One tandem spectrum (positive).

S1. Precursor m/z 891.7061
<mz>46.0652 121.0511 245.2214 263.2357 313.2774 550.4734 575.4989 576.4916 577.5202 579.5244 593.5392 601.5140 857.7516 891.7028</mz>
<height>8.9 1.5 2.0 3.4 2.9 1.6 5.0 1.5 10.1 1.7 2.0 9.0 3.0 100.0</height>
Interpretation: Small ions: 46.0652 C2H8N+. Formula: undetermined. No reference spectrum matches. Eluted at 2744 s.

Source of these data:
Sample origin: Homo sapiens
Mass spectrometer: 6545 Q-TOF LC/MS
Study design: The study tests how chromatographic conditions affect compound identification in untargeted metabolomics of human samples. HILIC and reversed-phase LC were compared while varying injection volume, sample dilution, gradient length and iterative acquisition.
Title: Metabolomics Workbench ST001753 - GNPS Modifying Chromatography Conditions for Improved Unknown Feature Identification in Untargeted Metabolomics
Tags: GNPS
